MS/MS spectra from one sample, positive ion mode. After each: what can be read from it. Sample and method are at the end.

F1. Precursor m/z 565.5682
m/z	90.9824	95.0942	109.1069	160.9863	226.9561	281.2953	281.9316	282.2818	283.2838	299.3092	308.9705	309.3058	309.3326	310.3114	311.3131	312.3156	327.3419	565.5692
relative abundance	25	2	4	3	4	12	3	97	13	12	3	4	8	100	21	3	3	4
ion	-	-	-	-	-	C18H37N2+	-	C18H36NO+	-	C18H39N2O+	-	-	-	C20H40NO+	-	-	-	precursor
What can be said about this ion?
Tentative composition C36H73N2O2+. The call may need more than this one scan. RT = 365 s.
Possible structures for C36H72N2O2 [M+H]+ (probability): N-[2-(hexadecanoylamino)ethyl]octadecanamide, CCCCCCCCCCCCCCCCCC(=O)NCCNC(=O)CCCCCCCCCCCCCCC, p=10%; CCCCCCCCCCCCCCCC(=O)NCCN(CC)C(=O)CCCCCCCCCCCCCCC (in silico), p=4%; not listed, p=86%

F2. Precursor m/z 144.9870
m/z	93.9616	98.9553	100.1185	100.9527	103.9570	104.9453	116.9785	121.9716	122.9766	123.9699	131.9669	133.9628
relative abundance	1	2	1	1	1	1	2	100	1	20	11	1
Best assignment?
Reads as inorganic or metal-containing ion. RT = 364 s

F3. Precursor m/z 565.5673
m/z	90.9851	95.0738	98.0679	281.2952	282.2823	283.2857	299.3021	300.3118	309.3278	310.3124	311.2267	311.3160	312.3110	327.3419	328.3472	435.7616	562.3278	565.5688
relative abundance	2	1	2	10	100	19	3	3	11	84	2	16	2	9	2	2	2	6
ion	-	-	-	C18H37N2+	C18H36NO+	-	-	-	C20H41N2+	C20H40NO+	-	-	-	-	-	-	-	precursor
Annotation?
[M+H]+ of C36H72N2O2; probably N-[2-(hexadecanoylamino)ethyl]octadecanamide, CCCCCCCCCCCCCCCCCC(=O)NCCNC(=O)CCCCCCCCCCCCCCC or a near isomer. RT = 349 s.
Possible structures for C36H72N2O2 [M+H]+ (probability): N-[2-(hexadecanoylamino)ethyl]octadecanamide, CCCCCCCCCCCCCCCCCC(=O)NCCNC(=O)CCCCCCCCCCCCCCC, p=73%; not listed, p=27%

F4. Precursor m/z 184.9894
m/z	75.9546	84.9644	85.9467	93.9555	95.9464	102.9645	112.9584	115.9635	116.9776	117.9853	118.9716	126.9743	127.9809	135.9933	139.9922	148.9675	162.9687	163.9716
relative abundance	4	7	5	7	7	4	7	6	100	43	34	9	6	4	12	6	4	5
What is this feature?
Reads as inorganic or metal-containing ion. RT = 371 s

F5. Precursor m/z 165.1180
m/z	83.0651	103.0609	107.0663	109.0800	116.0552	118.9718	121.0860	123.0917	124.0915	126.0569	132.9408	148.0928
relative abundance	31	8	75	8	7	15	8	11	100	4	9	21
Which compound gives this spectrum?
Neutral losses: NH3 to 148.0928. RT = 338 s

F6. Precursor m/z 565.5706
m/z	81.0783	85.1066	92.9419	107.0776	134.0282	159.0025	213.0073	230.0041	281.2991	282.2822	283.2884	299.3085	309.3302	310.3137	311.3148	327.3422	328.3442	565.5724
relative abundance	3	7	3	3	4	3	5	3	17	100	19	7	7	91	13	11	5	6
ion	-	-	-	-	-	-	-	-	-	C18H36NO+	-	C18H39N2O+	C20H41N2+	C20H40NO+	-	-	-	precursor
Annotation?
Tentatively N-[2-(hexadecanoylamino)ethyl]octadecanamide, CCCCCCCCCCCCCCCCCC(=O)NCCNC(=O)CCCCCCCCCCCCCCC or a related isomer (C36H72N2O2, [M+H]+). A better scan would help confirm this. RT = 347 s.
Possible structures for C36H72N2O2 [M+H]+ (probability): N-[2-(hexadecanoylamino)ethyl]octadecanamide, CCCCCCCCCCCCCCCCCC(=O)NCCNC(=O)CCCCCCCCCCCCCCC, p=69%; not listed, p=31%

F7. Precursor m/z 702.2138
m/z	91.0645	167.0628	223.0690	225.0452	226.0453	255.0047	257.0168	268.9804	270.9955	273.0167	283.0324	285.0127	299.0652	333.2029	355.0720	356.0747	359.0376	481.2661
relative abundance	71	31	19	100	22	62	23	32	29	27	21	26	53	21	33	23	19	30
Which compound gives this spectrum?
Reads as siloxane background ion. A better scan would help confirm this. RT = 309 s

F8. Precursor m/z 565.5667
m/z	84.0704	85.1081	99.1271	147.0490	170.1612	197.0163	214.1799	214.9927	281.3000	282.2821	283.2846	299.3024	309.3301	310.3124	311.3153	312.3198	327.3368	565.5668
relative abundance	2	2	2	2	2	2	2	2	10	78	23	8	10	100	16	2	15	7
ion	-	-	-	-	-	-	-	-	-	C18H36NO+	-	-	C20H41N2+	C20H40NO+	-	-	C20H43N2O+	precursor
What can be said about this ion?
Tentatively N-[2-(hexadecanoylamino)ethyl]octadecanamide, CCCCCCCCCCCCCCCCCC(=O)NCCNC(=O)CCCCCCCCCCCCCCC or a related isomer (C36H72N2O2, [M+H]+). A better scan would help confirm this. RT = 348 s.
Possible structures for C36H72N2O2 [M+H]+ (probability): N-[2-(hexadecanoylamino)ethyl]octadecanamide, CCCCCCCCCCCCCCCCCC(=O)NCCNC(=O)CCCCCCCCCCCCCCC, p=61%; not listed, p=39%

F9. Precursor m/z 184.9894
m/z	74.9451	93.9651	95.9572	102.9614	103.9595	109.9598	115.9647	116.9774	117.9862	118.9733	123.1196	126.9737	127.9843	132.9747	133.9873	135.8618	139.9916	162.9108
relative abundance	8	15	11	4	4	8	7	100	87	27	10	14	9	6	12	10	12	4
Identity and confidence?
Reads as inorganic or metal-containing ion. RT = 370 s

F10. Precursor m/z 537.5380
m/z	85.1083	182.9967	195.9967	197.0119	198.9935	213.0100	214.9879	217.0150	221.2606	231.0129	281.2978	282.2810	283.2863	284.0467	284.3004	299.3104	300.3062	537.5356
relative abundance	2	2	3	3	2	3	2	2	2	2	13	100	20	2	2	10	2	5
ion	-	-	-	-	-	-	-	-	-	-	C18H37N2+	C18H36NO+	-	-	-	-	-	precursor
Identity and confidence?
Tentatively N-[2-(hexadecanoylamino)ethyl]hexadecanamide, CCCCCCCCCCCCCCCC(=O)NCCNC(=O)CCCCCCCCCCCCCCC or a related isomer (C34H68N2O2, [M+H]+). A better scan would help confirm this. RT = 329 s.
Possible structures for C34H68N2O2 [M+H]+ (probability): N-[2-(hexadecanoylamino)ethyl]hexadecanamide, CCCCCCCCCCCCCCCC(=O)NCCNC(=O)CCCCCCCCCCCCCCC, p=53%; not listed, p=47%

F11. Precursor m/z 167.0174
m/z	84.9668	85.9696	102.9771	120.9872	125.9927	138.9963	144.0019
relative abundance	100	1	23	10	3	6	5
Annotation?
Reads as inorganic or metal-containing ion. RT = 375 s

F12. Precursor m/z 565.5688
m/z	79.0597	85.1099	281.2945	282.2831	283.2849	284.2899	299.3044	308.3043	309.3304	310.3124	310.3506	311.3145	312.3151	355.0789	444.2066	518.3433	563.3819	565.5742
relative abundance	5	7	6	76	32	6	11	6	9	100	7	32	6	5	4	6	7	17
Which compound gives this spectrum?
Composition C36H73N2O2+; not identified further. A better scan would help confirm this. RT = 346 s

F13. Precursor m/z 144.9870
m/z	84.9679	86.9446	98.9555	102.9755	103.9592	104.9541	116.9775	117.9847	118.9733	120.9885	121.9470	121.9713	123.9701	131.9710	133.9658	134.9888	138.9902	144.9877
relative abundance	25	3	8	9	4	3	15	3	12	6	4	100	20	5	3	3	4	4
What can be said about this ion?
Reads as inorganic or metal-containing ion. RT = 373 s

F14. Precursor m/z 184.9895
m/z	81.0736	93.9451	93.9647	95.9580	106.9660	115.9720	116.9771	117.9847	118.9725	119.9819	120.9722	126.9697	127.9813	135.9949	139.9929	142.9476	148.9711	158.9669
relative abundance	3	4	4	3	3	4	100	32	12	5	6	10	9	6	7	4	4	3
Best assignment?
Reads as inorganic or metal-containing ion. RT = 372 s

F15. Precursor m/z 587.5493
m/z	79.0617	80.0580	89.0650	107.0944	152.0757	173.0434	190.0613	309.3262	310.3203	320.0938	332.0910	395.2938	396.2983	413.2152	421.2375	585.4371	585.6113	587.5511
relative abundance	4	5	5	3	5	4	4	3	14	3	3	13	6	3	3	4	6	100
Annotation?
Composition C36H72N2NaO2+; not identified further. Another ion of the same compound would help confirm this. RT = 347 s

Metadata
Acquired on: impact
Preparation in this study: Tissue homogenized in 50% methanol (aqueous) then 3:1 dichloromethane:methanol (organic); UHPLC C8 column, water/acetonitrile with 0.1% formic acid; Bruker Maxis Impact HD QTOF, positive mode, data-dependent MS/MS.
Material: standard mix: sulfamethazine, sulfadimethoxine, sulfachloropyridazine, coumarin-314, sulfamethizole, amitriptyline
Method: aqueous extract, LC-MS positive
Run type: standard
Title: Leishmania major ear infection Apr 2017
MassIVE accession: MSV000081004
